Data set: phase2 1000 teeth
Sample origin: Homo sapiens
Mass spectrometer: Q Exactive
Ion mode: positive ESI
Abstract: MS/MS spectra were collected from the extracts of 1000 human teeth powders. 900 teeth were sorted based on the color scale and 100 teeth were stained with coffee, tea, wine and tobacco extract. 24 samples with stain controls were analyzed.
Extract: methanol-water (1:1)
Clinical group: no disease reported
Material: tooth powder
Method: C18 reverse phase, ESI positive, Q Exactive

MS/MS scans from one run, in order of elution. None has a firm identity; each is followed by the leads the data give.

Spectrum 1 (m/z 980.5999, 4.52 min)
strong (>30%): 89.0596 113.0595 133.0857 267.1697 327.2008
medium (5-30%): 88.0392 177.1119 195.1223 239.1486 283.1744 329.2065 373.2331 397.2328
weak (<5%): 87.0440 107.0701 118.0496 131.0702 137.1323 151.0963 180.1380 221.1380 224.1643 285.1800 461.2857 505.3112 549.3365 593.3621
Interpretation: Small ions: 133.0857 C6H13O3+, 113.0595 C6H9O2+, 89.0596 C4H9O2+, 88.0392 C3H6NO2+.

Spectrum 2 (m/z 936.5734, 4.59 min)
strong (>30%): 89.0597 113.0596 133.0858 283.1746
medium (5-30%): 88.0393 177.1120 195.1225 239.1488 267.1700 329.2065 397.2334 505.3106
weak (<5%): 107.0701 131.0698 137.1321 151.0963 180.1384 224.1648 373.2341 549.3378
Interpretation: Small ions: 133.0858 C6H13O3+, 113.0596 C6H9O2+, 89.0597 C4H9O2+, 88.0393 C3H6NO2+.

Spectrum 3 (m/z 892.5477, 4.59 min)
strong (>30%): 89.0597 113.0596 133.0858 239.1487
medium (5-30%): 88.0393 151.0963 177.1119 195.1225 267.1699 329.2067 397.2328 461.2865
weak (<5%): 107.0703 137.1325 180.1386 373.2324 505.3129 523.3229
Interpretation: Small ions: 133.0858 C6H13O3+, 113.0596 C6H9O2+, 89.0597 C4H9O2+, 88.0393 C3H6NO2+.

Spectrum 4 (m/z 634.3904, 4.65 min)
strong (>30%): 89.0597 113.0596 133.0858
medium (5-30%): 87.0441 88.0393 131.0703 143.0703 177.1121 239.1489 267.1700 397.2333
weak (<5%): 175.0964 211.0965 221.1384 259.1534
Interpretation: Small ions: 143.0703 C7H11O3+, 133.0858 C6H13O3+, 131.0703 C6H11O3+, 113.0596 C6H9O2+, 89.0597 C4H9O2+, 88.0393 C3H6NO2+, 87.0441 C4H7O2+. Tentative formulas, best first: C30H56N3O11+ 0.50.

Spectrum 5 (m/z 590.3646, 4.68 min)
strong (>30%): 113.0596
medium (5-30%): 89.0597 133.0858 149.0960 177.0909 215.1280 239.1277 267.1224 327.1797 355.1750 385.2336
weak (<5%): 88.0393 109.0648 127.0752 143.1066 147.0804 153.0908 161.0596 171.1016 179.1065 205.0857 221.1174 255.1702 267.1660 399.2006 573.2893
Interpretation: Small ions: 149.0960 C10H13O+, 133.0858 C6H13O3+, 113.0596 C6H9O2+, 89.0597 C4H9O2+. Tentative formulas, best first: C26H57NO11P+ 0.46; C31H53NNaO8+ 0.11.

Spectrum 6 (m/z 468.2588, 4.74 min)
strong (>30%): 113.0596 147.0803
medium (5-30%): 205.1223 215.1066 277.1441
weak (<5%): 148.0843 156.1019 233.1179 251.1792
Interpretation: Ion formula probably C24H38NO8+. This ion alone may not settle the call. Estimated probability 0.63.
Peak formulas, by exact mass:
113.0596 C6H9O2+
147.0803 C10H11O+
205.1223 C13H17O2+
215.1066 C14H15O2+
277.1441 C16H21O4+ loss of C8H17NO4

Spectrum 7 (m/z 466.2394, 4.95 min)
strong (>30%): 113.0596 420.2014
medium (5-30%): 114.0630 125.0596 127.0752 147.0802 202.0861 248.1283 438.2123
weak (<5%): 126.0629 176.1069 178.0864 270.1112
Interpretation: Small ions: 127.0752 C7H11O2+, 125.0596 C7H9O2+, 113.0596 C6H9O2+.

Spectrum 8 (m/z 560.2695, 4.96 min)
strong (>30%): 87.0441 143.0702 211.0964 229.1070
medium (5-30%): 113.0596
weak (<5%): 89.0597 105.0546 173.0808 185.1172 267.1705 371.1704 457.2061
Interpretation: Ion formula probably C26H42NO12+. Estimated probability 0.81.
Peak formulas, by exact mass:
87.0441 C4H7O2+
113.0596 C6H9O2+
143.0702 C7H11O3+
185.1172 C10H17O3+
211.0964 C11H15O4+
229.1070 C11H17O5+
457.2061 C22H33O10+ loss of C4H9NO2

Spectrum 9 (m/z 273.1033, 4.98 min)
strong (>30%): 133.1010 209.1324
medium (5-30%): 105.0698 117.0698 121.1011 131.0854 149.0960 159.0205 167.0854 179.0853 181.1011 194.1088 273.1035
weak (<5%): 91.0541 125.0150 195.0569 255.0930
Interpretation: Small ions: 133.1010 C10H13+, 131.0854 C10H11+, 121.1011 C9H13+, 117.0698 C9H9+, 105.0698 C8H9+. Tentative formulas, best first: C16H18O2P+ 0.80; C17H18ClO+ 0.15.

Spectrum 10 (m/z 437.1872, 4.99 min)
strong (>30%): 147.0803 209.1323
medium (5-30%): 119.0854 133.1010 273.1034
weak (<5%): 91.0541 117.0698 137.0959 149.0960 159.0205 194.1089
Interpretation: Tentative formulas, best first: C16H29N4O10+ 0.59; C26H30O4P+ 0.33. Top candidate: [M+H]+ of C16H28N4O10. Under C16H29N4O10+: main product ions: 273.1034 C6H17N4O8+, 147.0803 C10H11O+, 133.1010 C10H13+, 119.0854 C9H11+.

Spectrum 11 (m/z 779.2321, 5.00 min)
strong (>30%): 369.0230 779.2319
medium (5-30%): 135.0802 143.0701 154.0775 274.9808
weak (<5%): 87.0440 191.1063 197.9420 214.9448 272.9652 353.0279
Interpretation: Small ions: 143.0701 C7H11O3+, 135.0802 C9H11O+.

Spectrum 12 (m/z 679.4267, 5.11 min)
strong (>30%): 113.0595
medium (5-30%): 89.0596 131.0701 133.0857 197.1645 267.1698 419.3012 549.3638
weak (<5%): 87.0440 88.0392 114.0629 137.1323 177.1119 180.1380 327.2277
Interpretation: Small ions: 133.0857 C6H13O3+, 131.0701 C6H11O3+, 113.0595 C6H9O2+, 89.0596 C4H9O2+. Tentative formulas, best first: C35H59N4O9+ 0.19.

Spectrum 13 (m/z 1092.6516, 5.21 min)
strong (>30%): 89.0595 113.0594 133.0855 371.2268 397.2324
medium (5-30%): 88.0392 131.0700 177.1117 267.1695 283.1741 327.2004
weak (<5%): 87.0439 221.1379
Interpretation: Small ions: 133.0855 C6H13O3+, 131.0700 C6H11O3+, 113.0594 C6H9O2+, 89.0595 C4H9O2+, 88.0392 C3H6NO2+.

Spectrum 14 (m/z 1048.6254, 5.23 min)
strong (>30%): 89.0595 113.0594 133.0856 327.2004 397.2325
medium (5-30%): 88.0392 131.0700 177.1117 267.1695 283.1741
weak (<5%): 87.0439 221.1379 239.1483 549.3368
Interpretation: Small ions: 133.0856 C6H13O3+, 131.0700 C6H11O3+, 113.0594 C6H9O2+, 89.0595 C4H9O2+, 88.0392 C3H6NO2+.

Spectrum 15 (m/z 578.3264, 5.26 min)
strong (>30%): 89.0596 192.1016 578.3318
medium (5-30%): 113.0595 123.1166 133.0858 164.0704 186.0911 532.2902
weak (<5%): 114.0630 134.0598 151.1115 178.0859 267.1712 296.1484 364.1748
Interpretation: Small ions: 133.0858 C6H13O3+, 123.1166 C9H15+, 113.0595 C6H9O2+, 89.0596 C4H9O2+. Tentative formulas, best first: C30H48N3O6S+ 0.09.

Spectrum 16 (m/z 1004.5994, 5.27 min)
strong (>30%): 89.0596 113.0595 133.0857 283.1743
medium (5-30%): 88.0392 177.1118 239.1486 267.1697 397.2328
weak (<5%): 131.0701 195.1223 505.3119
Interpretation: Small ions: 133.0857 C6H13O3+, 113.0595 C6H9O2+, 89.0596 C4H9O2+, 88.0392 C3H6NO2+.
